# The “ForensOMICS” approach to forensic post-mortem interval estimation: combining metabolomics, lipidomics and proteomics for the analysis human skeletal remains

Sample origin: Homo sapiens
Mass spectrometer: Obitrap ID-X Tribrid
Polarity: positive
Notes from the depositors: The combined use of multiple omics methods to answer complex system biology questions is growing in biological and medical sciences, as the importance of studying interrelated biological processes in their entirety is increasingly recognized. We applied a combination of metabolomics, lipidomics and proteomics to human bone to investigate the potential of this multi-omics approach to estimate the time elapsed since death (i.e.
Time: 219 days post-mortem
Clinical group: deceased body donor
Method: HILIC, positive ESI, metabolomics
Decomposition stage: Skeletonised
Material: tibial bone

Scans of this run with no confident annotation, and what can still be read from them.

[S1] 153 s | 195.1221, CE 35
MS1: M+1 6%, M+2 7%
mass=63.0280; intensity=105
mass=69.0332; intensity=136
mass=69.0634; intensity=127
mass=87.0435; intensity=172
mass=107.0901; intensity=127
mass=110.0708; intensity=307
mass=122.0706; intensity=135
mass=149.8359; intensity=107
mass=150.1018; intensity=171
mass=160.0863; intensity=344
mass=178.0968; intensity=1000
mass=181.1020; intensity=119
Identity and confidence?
Ion formula probably C8H19O5+. Another ion of the same compound would help confirm this.

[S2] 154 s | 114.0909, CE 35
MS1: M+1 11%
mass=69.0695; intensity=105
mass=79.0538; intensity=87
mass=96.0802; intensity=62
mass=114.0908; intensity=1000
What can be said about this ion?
Likely formula C6H11NO ([M+H]+, ion C6H12NO+).
Candidates for C6H11NO [M+H]+, with the chance of each: 0.35 Caprolactam, OC1=NCCCCC1; 0.65 something else
Annotated peaks: m/z 114.0908 precursor; m/z 96.0802 C6H10N+ (loss of H2O); m/z 79.0538 C6H7+ (loss of H2O + NH3); m/z 69.0695 C5H9+ (loss of CH3NO)

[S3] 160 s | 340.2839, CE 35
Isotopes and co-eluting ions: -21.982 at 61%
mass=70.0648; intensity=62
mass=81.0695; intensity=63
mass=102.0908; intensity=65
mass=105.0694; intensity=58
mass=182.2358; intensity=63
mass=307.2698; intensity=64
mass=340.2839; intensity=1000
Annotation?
Ion formula probably C20H38NO3+.
Annotated peaks: m/z 340.2839 precursor; m/z 105.0694 C8H9+; m/z 102.0908 C5H12NO+; m/z 81.0695 C6H9+; m/z 70.0648 C4H8N+
